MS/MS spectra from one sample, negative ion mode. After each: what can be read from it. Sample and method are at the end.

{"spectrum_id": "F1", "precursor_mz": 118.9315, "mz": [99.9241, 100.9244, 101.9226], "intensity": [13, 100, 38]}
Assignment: Reads as inorganic or metal-containing ion. The spectrum may be mixed. RT = 21.9 min CE 21.5.

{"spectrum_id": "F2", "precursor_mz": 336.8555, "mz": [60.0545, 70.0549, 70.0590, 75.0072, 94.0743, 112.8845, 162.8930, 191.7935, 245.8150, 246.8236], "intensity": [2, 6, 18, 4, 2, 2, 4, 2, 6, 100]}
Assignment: Reads as inorganic or metal-containing ion. RT = 21.8 min CE 21.5.

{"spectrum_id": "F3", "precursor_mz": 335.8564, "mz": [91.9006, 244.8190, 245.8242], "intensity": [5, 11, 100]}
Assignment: Reads as inorganic or metal-containing ion. This scan alone may not settle the call. RT = 21.9 min CE 21.5.

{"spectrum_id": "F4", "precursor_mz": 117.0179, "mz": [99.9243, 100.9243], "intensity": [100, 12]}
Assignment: Reads as inorganic or metal-containing ion. This scan alone may not settle the call. The spectrum may be mixed. RT = 21.8 min CE 21.5.

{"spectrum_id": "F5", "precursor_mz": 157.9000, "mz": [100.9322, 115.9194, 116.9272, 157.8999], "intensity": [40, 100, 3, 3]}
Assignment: Reads as inorganic or metal-containing ion. RT = 21.8 min CE 21.5.

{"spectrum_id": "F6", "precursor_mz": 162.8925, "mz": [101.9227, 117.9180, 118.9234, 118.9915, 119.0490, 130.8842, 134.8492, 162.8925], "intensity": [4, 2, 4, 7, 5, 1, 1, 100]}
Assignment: Reads as inorganic or metal-containing ion. This scan alone may not settle the call. RT = 21.8 min CE 21.5.

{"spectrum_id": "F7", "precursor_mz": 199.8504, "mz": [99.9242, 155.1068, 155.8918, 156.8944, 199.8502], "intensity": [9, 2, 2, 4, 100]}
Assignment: Reads as inorganic or metal-containing ion. RT = 21.9 min CE 21.5.

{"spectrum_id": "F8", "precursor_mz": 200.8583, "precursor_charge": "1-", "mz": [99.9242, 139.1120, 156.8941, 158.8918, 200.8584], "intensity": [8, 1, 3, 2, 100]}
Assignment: Reads as inorganic or metal-containing ion. RT = 21.9 min CE 21.5.

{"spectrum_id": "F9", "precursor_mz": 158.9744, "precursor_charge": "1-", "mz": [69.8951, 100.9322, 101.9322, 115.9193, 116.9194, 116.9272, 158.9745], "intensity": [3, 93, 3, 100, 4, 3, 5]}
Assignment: Reads as inorganic or metal-containing ion. RT = 21.9 min CE 21.5.

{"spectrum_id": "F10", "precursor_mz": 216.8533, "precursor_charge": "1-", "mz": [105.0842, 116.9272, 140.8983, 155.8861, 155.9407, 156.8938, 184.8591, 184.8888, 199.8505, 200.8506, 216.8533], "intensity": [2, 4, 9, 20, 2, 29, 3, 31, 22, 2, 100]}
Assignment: Reads as inorganic or metal-containing ion. RT = 21.9 min CE 21.5.

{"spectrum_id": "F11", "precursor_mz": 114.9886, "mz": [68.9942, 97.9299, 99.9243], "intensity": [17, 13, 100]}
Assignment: Reads as inorganic or metal-containing ion. This scan alone may not settle the call. The spectrum may be mixed. RT = 21.8 min CE 21.5.

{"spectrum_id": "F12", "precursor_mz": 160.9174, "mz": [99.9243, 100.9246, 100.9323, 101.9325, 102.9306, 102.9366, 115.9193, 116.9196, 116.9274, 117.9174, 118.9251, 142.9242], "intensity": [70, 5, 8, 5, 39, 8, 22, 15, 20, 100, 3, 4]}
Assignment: Reads as inorganic or metal-containing ion. The spectrum may be mixed. RT = 21.8 min CE 21.5.

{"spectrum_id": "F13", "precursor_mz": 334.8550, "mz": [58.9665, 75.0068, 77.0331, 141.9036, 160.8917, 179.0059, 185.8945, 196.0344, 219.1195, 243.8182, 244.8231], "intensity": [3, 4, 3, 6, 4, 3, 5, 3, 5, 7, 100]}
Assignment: Reads as inorganic or metal-containing ion. RT = 21.9 min CE 21.5.

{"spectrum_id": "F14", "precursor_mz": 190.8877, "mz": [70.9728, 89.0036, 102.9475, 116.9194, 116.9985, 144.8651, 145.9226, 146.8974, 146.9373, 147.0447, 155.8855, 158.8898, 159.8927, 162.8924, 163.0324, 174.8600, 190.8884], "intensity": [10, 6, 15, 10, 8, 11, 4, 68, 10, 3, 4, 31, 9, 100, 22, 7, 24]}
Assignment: Reads as inorganic or metal-containing ion. The spectrum may be mixed. RT = 21.9 min CE 21.5.

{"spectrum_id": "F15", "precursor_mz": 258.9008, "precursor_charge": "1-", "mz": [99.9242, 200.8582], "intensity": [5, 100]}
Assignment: Reads as inorganic or metal-containing ion. This scan alone may not settle the call. RT = 21.9 min CE 21.5.

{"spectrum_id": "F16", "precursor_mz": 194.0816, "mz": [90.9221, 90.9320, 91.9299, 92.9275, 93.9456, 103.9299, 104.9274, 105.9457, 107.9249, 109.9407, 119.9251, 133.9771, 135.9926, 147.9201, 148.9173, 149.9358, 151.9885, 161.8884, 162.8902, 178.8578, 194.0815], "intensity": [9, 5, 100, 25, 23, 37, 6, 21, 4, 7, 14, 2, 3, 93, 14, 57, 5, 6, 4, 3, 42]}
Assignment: Reads as inorganic or metal-containing ion. The spectrum may be mixed. RT = 21.8 min CE 21.5.

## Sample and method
Source: Solanum lycopersicum
MS platform: Thermo Q Exactive Plus Orbitrap
Study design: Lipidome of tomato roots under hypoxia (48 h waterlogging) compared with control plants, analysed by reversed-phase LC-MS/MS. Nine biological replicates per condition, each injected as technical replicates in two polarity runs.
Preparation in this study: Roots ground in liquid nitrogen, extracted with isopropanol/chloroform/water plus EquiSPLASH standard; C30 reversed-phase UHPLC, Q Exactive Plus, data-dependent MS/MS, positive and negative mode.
Method: C30 reversed phase, negative mode
Material: roots
Extract: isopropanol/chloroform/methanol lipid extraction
Strain: Moneymaker
Treatment: hypoxia (48 h waterlogging)
Project: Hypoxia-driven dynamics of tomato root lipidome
